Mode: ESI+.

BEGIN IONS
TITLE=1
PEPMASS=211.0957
209.031 5
207.050 5
197.042 5
197.018 5
193.120 5
176.922 3
175.110 4
174.098 4
150.067 12
149.130 5
149.061 100 C9H9O2+ (*CCOC(=O)c1ccccc1)
149.021 5
137.101 4
135.107 5
105.031 38
99.045 7 C5H7O2+ loss of C6H8O2
95.087 5 C7H11+ loss of C4H4O4
95.065 8
END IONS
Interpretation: Likely 2-(2-Hydroxyethoxy)ethyl benzoate, O=C(OCCOCCO)c1ccccc1 (C11H14O4, [M+H]+). This scan alone may not settle the call. RT 5.4 min.
Chance of each structure for C11H14O4 [M+H]+: 2-(2-Hydroxyethoxy)ethyl benzoate, O=C(OCCOCCO)c1ccccc1, p=0.77 | something else, p=0.23

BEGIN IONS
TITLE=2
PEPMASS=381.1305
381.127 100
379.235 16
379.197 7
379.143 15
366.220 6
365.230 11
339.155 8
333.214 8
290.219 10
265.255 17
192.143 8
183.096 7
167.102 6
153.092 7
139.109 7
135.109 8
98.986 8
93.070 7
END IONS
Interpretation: Ion formula probably C20H22NaO6+. This ion alone may not settle the call. RT 5.3 min.

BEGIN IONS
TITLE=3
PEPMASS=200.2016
183.066 14
182.164 15
141.163 23 C10H21+ loss of C2H5NO
141.138 18
123.075 10
99.116 22 C7H15+ loss of C5H11NO
99.094 17
89.044 17
85.920 6
85.102 100 C6H13+ loss of C6H13NO
END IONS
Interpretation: The ion is C12H26NO+. This scan alone may not settle the call. RT 5.5 min.

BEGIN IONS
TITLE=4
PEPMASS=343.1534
341.242 5
341.202 14
341.167 19
325.237 6
323.227 6
252.197 4
250.168 5
243.087 4
227.132 5
201.097 5
198.115 4
175.096 5 C8H15O4+ loss of C12H8O
164.080 17
163.077 100 C10H11O2+ loss of C10H12O3
159.029 4 C6H7O5+ loss of C14H16
153.113 4
124.090 5
105.033 26 C7H5O+
END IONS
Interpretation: Tentatively Di(propylene glycol) dibenzoate, CC(COCC(C)OC(=O)c1ccccc1)OC(=O)c1ccccc1 (C20H22O5, [M+H]+). Likely class: Benzene and substituted derivatives. RT 5.3 min.
Chance of each structure for C20H22O5 [M+H]+: Di(propylene glycol) dibenzoate, CC(COCC(C)OC(=O)c1ccccc1)OC(=O)c1ccccc1, p=0.52 | 2-(2-benzoyloxypropoxy)propyl benzoate, CC(COC(=O)c1ccccc1)OCC(C)OC(=O)c1ccccc1, p=0.12 | 3-(3-benzoyloxypropoxy)propyl benzoate, O=C(OCCCOCCCOC(=O)c1ccccc1)c1ccccc1, p=0.06 | something else, p=0.30

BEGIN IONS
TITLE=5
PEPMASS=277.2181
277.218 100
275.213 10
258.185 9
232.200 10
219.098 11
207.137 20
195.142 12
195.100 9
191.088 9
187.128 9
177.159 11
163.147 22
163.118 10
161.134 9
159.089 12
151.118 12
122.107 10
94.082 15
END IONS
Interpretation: The ion is C18H29O2+. This scan alone may not settle the call. RT 5.3 min.

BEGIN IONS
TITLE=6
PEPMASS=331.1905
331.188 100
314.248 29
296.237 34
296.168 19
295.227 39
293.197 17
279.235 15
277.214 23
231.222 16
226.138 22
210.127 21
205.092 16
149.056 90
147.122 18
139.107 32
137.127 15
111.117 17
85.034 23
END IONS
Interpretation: Ion formula probably C20H27O4+. This scan alone may not settle the call. Much of the strong signal is not assigned to this ion. RT 5.3 min.

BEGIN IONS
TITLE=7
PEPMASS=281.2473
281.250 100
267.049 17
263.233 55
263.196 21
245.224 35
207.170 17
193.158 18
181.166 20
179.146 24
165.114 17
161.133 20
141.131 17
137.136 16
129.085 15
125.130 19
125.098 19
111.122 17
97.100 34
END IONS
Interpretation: The ion is C18H33O2+. Much of the strong signal is not assigned to this ion. RT 5.5 min.

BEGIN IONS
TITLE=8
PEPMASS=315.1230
297.243 5
296.237 11
295.223 13
295.191 5
280.246 3
279.227 6
278.220 3
277.212 9
209.132 3
195.144 7
179.140 3
157.080 2
150.067 7
149.060 100 C9H9O2+ loss of C9H10O3
149.015 6
125.092 3
109.100 4
105.034 17 C7H5O+
END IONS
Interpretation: [M+H]+ of C18H18O5; a weak lead is Diethylene glycol dibenzoate, O=C(OCCOCCOC(=O)c1ccccc1)c1ccccc1 or something close to it. RT 5.3 min.
Chance of each structure for C18H18O5 [M+H]+: Diethylene glycol dibenzoate, O=C(OCCOCCOC(=O)c1ccccc1)c1ccccc1, p=0.43 | something else, p=0.57

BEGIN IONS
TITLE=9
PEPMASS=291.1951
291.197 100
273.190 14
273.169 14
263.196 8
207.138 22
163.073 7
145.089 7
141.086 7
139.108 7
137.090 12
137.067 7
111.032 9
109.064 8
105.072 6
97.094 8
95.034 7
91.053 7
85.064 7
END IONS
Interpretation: Ion formula probably C18H27O3+. This scan alone may not settle the call. RT 5.2 min.

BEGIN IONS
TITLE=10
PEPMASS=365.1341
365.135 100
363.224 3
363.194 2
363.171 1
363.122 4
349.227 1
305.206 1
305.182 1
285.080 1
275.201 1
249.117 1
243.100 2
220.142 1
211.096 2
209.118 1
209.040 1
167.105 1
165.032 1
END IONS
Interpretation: Ion formula probably C20H22NaO5+. This ion alone may not settle the call. RT 5.3 min.

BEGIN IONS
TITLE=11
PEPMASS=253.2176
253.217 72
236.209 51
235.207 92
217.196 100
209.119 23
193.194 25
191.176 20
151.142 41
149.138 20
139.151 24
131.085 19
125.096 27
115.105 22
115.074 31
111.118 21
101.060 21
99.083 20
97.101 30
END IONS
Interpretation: Ion formula probably C16H29O2+. RT 5.5 min.

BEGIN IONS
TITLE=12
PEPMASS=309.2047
309.200 16
307.177 6
293.199 5
292.201 22
291.198 100 C18H27O3+ loss of H2O
291.134 11
291.046 5
273.185 20 C18H25O2+ loss of 2 H2O
263.206 6
245.196 12
207.126 15
207.081 6
195.108 6
189.126 10 C13H17O+ loss of C5H12O3
179.106 9 C11H15O2+ loss of C7H14O2
165.090 6 C10H13O2+ loss of C8H16O2
163.102 7
135.082 7 C9H11O+ loss of C9H18O3
END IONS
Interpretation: Ion formula probably C18H29O4+. RT 5.3 min.

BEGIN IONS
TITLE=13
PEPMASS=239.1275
221.201 9
202.163 7
197.010 9
196.126 8
187.098 6 C9H15O4+ loss of C4H4
164.082 16
163.113 5 C11H15O+ loss of C2H4O3
163.075 100 C10H11O2+ loss of C3H8O2
163.022 8
151.078 11
151.051 9
121.090 5
117.091 18 C6H13O2+ loss of C7H6O2
106.036 11
105.037 35
105.020 9 C3H5O4+ loss of C10H14
99.056 6
92.056 11
END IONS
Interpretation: Ion C13H19O4+, likely [M+H]+ of C13H18O4; structure open. Likely class: Benzene and substituted derivatives. This scan alone may not settle the call. RT 5.3 min.
Chance of each structure for C13H18O4 [M+H]+: 1-(2-hydroxypropoxy)propan-2-yl benzoate, CC(O)COCC(C)OC(=O)c1ccccc1, p=0.17 | 1-(1-hydroxypropan-2-yloxy)propan-2-yl benzoate, CC(CO)OCC(C)OC(=O)c1ccccc1, p=0.08 | 2-(2-hydroxypropoxy)propyl benzoate, CC(O)COC(C)COC(=O)c1ccccc1, p=0.08 | 3-(3-hydroxypropoxy)propyl benzoate, O=C(OCCCOCCCO)c1ccccc1, p=0.05 | 2-(1-hydroxypropan-2-yloxy)propyl benzoate, CC(CO)OC(C)COC(=O)c1ccccc1, p=0.04 | something else, p=0.58

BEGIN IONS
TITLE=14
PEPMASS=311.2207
295.229 11
295.181 5
294.205 14
294.094 4
293.209 100 C18H29O3+ loss of H2O
291.198 8
287.098 5
277.220 4
273.196 9
241.141 4 C13H21O4+ loss of C5H10
235.117 6
233.108 4
211.134 6 C12H19O3+ loss of C6H12O
196.143 5
188.127 7
167.115 4
157.075 6
119.084 5 C9H11+ loss of C9H20O4
END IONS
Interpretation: A weak lead: FA 18:3;O2, C18H30O4, [M+H]+. RT 5.5 min.

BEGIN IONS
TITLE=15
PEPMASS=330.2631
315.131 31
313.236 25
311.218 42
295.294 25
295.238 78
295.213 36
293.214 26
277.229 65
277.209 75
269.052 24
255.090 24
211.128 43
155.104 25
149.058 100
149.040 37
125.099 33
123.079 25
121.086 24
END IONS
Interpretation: Ion formula probably C18H36NO4+. Much of the strong signal is not assigned to this ion. RT 5.3 min.

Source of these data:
Organism or sample type: Homo sapiens
Mass spectrometer: maXis
Study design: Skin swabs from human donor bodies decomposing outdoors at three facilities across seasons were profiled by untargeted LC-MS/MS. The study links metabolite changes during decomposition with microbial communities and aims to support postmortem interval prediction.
Run details: clinical group: deceased; extract: 80% methanol; material: skin swab; method: reverse phase C18, positive ESI, maXis II; treatment: decomposition of donor body outdoors
Study: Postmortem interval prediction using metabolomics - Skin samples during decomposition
